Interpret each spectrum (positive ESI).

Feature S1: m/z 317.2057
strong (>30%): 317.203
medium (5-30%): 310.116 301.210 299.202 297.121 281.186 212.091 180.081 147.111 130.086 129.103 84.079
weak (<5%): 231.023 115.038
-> Ion formula probably C15H29N2O5+. A better scan would help confirm this. It comes off at 155 s.

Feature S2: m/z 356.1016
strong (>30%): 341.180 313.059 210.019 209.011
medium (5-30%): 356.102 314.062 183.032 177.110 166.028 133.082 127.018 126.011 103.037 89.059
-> C13H18N5O5S+; most likely C13H17N5O5S as [M+H]+. No structure assigned. It comes off at 151 s.
Assigned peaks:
  356.102: precursor
  313.059: C11H13N4O5S+ loss of C2H5N
  209.011: C7H5N4O2S+
  126.011: C4H4N3S+
  89.059: C4H9O2+
Ranked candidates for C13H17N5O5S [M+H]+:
  CC1NC(=O)C1NC(=O)C(=NOC(C)(C)C(=O)O)c1csc(N)n1 38%
  none of these 62%

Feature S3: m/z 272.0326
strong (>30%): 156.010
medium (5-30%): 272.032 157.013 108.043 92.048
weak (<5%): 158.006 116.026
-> Tentatively sulfamethizole, Cc1nnc(NS(=O)(=O)c2ccc(N)cc2)s1 (C9H10N4O2S2, [M+H]+). The selected precursor is its M+1 isotope peak. It comes off at 163 s.

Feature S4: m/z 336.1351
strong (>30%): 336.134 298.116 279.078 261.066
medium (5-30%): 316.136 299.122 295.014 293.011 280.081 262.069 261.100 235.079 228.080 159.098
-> [M+H]+ of C16H18FN3O4, probably CNCCNc1c(F)cc2c(=O)c(C(=O)O)cn3c2c1OCC3C. Class: Quinolines and derivatives. It comes off at 162 s.
Assigned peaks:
  336.134: precursor
  279.078: C13H12FN2O4+ from *Nc1c(F)cc2c(=O)c(C(=O)O)cn3c2c1OCC3C
  261.100: C14H14FN2O2+ loss of C2H5NO2
  261.066: C13H10FN2O3+ loss of C3H9NO
  228.080: C14H11FNO+
Ranked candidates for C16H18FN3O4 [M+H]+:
  CNCCNc1c(F)cc2c(=O)c(C(=O)O)cn3c2c1OCC3C 71%
  none of these 29%

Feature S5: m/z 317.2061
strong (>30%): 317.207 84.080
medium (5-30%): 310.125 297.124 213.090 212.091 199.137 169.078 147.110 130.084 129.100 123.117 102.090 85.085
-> Ion formula probably C15H29N2O5+. Class: Carboxylic acids and derivatives. It comes off at 153 s.
Assigned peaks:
  317.207: precursor
  147.110: C6H15N2O2+
  130.084: C6H12NO2+
  129.100: C6H13N2O+
  123.117: C9H15+
  102.090: C5H12NO+
  84.080: C5H10N+
Ranked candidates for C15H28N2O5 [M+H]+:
  9-[[(1S)-5-amino-1-carboxypentyl]amino]-9-oxononanoic acid, NCCCCC(NC(=O)CCCCCCCC(=O)O)C(=O)O (in silico) 11%
  9-[[(5S)-5-amino-5-carboxypentyl]amino]-9-oxononanoic acid, NC(CCCCNC(=O)CCCCCCCC(=O)O)C(=O)O 7%
  none of these 82%

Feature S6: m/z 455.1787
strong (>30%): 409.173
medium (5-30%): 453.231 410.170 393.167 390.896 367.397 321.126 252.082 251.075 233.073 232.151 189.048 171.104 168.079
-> Ion formula probably C24H27N2O7+. A better scan would help confirm this. It comes off at 159 s.
Assigned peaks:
  409.173: C23H25N2O5+ loss of CH2O2
  189.048: C6H9N2O5+
  168.079: C12H10N+

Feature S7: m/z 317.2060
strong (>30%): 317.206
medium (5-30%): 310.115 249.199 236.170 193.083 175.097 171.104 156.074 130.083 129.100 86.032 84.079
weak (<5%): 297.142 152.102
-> Ion formula probably C15H29N2O5+. A better scan would help confirm this. It comes off at 155 s.

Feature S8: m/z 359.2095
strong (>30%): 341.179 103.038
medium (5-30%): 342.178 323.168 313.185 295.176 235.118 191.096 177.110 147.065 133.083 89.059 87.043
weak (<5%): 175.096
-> Likely magnesium adduct ion: MgC17H35O4S+. It comes off at 152 s.

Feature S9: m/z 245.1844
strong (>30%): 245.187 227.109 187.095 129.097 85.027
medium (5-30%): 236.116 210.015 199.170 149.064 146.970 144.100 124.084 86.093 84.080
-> Ion formula probably C12H25N2O3+. It comes off at 147 s.

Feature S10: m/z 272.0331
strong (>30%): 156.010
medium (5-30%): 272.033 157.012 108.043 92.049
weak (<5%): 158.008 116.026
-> [M+H]+ of C9H10N4O2S2, probably sulfamethizole, Cc1nnc(NS(=O)(=O)c2ccc(N)cc2)s1. The selected precursor is its M+1 isotope peak. It comes off at 162 s.

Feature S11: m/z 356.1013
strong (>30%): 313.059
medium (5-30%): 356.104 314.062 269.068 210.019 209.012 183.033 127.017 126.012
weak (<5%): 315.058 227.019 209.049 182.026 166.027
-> Tentatively CC1NC(=O)C1NC(=O)C(=NOC(C)(C)C(=O)O)c1csc(N)n1 (C13H17N5O5S, [M+H]+). Class: Lactams. It comes off at 149 s.
Assigned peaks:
  356.104: precursor
  313.059: C11H13N4O5S+ loss of C2H5N
  209.049: C8H9N4OS+
  209.012: C7H5N4O2S+
  182.026: C8H8NO2S+
  126.012: C4H4N3S+
Ranked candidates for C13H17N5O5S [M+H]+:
  CC1NC(=O)C1NC(=O)C(=NOC(C)(C)C(=O)O)c1csc(N)n1 65%
  none of these 35%

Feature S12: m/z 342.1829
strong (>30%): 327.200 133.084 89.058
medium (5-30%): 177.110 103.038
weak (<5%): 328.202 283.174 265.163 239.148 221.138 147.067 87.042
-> Likely magnesium adduct ion: MgC18H28N3S+. It comes off at 152 s.

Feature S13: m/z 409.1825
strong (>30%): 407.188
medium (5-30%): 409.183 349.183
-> Composition C16H34KO9+; not identified further. This ion alone may not settle the call. Some main peaks are unassigned, so the spectrum may be mixed. It comes off at 160 s.

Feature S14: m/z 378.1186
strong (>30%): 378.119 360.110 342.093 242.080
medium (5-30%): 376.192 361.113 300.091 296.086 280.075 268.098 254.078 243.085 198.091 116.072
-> C18H20NO8+; most likely C18H19NO8 as [M+H]+. No structure assigned. A better scan would help confirm this. It comes off at 146 s.
Assigned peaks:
  378.119: precursor
  342.093: C18H16NO6+ loss of 2 H2O
  254.078: C15H12NO3+
  242.080: C14H12NO3+
  198.091: C13H12NO+

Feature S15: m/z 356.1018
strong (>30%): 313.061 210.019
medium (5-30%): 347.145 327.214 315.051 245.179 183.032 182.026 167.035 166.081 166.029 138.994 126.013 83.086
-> Tentatively CC1NC(=O)C1NC(=O)C(=NOC(C)(C)C(=O)O)c1csc(N)n1 (C13H17N5O5S, [M+H]+). Class: Lactams. A better scan would help confirm this. It comes off at 148 s.
Assigned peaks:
  182.026: C8H8NO2S+
  166.081: C4H12N3O4+
  83.086: C6H11+
Ranked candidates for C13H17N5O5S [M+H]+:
  CC1NC(=O)C1NC(=O)C(=NOC(C)(C)C(=O)O)c1csc(N)n1 62%
  none of these 38%

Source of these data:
Sample origin: Homo sapiens
Acquired on: maXis impact HD
Extract: 90% ethanol-water
Method: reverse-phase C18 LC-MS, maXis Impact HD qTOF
Material: stool (fecal swab)
Project: American Gut Phase 1 - Metabolomics
